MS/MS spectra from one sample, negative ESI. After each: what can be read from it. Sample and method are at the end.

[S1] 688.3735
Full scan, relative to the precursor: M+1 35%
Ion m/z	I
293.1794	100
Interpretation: Candidate ion formulas, none certain: C36H55N3O8P- (score 0.08, explains 71%). tR 1.6 min. Collision energy 21.5.

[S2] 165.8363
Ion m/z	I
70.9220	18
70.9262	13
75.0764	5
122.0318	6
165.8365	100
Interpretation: Reads as inorganic or metal-containing ion. Confidence 0.65. tR 30.5 min. Collision energy 21.5.

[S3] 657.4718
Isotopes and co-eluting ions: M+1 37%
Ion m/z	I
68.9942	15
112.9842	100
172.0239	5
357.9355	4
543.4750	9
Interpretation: Ion formula C38H64F3O5-; adduct and structure open. Another ion of the same compound would help confirm this. tR 19.3 min. Collision energy 21.5.

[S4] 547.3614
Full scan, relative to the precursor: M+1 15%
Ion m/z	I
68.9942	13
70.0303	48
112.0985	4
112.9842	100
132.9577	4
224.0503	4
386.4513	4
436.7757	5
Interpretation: Ion formula probably C30H50F3O5-. Another ion of the same compound would help confirm this. tR 19.3 min. Collision energy 21.5.

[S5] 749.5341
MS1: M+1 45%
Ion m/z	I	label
93.0017	4
173.0753	4
234.7840	4
269.2486	51	C17H33O2-
307.8138	4
571.0117	4
697.5197	4
749.5333	100	C40H78O10P- precursor
Interpretation: Ion formula probably C40H78O10P-. tR 15.0 min. Collision energy 21.5.

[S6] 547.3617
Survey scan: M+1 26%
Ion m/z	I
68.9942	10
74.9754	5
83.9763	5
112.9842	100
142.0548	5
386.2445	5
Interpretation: Ion formula probably C30H50F3O5-. Another ion of the same compound would help confirm this. tR 14.1 min. Collision energy 21.5.

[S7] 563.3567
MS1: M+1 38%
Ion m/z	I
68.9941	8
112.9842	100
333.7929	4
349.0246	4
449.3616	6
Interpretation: Ion formula probably C30H50F3O6-. Another ion of the same compound would help confirm this. tR 7.7 min. Collision energy 21.5.

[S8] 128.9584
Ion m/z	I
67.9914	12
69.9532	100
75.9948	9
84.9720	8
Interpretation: Reads as inorganic or metal-containing ion. Confidence 0.65. The spectrum may be mixed. tR 22.2 min. Collision energy 21.5.

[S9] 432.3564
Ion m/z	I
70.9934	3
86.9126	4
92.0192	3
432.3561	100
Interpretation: Ion formula probably C28H47O3-. The selected precursor is its M+1 isotope peak. tR 14.4 min. Collision energy 21.5.

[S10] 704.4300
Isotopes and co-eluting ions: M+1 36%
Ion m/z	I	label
69.0032	71
247.1703	30	C16H23O2-
277.2172	100	C18H29O2-
444.2159	5	C21H35NO7P-
704.4316	25	C39H63NO8P- precursor
Interpretation: Tentatively the lipid PE 34:7 (C39H64NO8P, [M-H]-). This scan alone may not settle the call. Confidence 0.51. tR 7.7 min. Collision energy 21.5.

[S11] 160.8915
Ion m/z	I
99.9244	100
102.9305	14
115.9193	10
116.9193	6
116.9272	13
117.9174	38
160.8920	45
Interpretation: Reads as inorganic or metal-containing ion. Confidence 0.80. The spectrum may be mixed. tR 28.5 min. Collision energy 21.5.

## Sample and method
Source: Solanum lycopersicum
Acquired on: Thermo Q Exactive Plus Orbitrap
Study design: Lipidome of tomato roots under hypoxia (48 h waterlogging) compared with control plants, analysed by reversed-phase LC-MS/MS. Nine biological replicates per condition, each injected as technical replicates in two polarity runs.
Material: roots
Strain: Moneymaker
Method: C30 reversed phase, negative mode
Extract: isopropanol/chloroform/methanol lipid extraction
Treatment: hypoxia (48 h waterlogging)
Data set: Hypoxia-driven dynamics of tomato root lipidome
